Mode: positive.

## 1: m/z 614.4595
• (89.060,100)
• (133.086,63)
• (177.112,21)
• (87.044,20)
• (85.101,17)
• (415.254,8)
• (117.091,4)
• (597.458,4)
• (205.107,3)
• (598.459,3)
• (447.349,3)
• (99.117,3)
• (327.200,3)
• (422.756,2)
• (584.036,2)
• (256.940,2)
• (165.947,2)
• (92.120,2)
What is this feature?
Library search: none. No confident formula. Retention time: 5.5 min.

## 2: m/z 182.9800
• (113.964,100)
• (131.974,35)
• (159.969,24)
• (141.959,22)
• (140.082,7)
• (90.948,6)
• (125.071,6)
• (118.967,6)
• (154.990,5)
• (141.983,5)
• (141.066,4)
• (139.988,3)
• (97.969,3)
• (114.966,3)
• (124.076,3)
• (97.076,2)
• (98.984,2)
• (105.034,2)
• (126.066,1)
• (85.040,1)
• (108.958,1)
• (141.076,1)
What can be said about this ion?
Reads as inorganic or metal-containing ion. Estimated probability 0.80. Retention time: 5.7 min.

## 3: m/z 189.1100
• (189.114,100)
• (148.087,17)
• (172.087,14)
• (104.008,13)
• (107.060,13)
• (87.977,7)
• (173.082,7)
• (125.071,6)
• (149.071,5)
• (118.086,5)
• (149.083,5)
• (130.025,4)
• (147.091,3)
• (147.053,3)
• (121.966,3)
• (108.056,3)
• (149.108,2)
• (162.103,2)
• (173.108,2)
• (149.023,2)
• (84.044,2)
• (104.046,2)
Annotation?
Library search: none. No confident formula. Retention time: 5.8 min.

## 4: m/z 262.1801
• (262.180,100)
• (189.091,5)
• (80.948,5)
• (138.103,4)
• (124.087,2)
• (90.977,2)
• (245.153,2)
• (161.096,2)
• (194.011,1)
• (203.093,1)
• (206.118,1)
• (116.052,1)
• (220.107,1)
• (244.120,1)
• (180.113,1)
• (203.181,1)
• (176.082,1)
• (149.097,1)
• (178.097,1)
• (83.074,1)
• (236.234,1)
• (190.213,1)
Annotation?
Ion formula C16H24NO2+; adduct and structure open. Retention time: 5.8 min.

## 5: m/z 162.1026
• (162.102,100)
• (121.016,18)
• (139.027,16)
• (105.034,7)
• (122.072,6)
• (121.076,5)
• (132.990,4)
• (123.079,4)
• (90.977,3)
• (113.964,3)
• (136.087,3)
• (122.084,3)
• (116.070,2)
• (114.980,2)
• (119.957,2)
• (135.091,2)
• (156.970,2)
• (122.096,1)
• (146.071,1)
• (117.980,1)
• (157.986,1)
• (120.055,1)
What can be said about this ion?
Best ion formula, uncertain: C9H12N3+. This spectrum alone may not be enough to confirm it. Retention time: 5.8 min.

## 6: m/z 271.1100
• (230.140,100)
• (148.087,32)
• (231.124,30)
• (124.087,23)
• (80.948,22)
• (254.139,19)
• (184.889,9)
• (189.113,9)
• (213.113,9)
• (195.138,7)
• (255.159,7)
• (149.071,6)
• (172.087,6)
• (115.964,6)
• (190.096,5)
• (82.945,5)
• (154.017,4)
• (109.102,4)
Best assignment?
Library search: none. No confident formula. Retention time: 6.0 min.

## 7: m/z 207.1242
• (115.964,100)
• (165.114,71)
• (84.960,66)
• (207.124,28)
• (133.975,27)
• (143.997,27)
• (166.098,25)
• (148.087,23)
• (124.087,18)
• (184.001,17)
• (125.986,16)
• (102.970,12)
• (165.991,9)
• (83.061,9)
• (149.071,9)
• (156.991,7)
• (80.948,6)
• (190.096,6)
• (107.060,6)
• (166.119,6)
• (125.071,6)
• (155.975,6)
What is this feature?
Ion formula C10H15N4O+; adduct and structure open. A better scan would help confirm this. Some main peaks are unassigned, so the spectrum may be mixed. Retention time: 6.0 min.

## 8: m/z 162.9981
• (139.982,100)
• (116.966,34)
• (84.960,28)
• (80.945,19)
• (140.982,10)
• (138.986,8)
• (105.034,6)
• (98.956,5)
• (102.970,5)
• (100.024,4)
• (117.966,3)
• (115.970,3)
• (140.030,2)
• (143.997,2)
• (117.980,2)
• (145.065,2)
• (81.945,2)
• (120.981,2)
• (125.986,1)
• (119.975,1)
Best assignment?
Reads as inorganic or metal-containing ion. Estimated probability 0.80. Retention time: 6.7 min.

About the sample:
Acquired on: Q Exactive
Study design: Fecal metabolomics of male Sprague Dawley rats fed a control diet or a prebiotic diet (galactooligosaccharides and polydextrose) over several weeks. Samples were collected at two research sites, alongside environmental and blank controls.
Sample metadata: run type: blank
Study: ONR RatStudy
